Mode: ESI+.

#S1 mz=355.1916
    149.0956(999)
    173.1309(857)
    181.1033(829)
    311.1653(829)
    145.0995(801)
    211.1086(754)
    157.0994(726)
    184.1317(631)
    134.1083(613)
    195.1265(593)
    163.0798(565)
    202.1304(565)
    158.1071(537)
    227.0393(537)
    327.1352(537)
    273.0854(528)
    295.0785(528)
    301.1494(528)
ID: Best ion formula, uncertain: C20H28NaO4+. A better scan would help confirm this. Retention 3.2 min.

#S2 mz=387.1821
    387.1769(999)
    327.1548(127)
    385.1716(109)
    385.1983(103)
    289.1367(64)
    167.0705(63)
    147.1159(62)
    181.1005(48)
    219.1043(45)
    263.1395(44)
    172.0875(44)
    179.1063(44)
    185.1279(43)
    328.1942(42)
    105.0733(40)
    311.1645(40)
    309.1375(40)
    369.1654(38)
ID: Best ion formula, uncertain: C20H28NaO6+. A better scan would help confirm this. Retention 3.0 min.
Annotated peaks: 167.0705: C9H11O3+; 179.1063: C11H15O2+; 263.1395: C17H20NaO+; 327.1548: C18H24NaO4+ loss of C2H4O2; 369.1654: C20H26NaO5+ loss of H2O

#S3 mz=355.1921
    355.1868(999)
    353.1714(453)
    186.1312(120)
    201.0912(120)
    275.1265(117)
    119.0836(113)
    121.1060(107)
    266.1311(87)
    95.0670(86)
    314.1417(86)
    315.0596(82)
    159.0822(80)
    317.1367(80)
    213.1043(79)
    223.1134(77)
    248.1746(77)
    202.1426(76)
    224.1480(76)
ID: Best ion formula, uncertain: C20H28NaO4+. A better scan would help confirm this. Retention 3.3 min.

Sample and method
Organism: Cyanobacteria
Instrument: maXis
Preparation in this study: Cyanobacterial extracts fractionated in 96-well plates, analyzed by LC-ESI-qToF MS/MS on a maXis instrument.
Run details: method: LC-ESI-qToF MS/MS, maXis
Dataset: Cyanobacteria
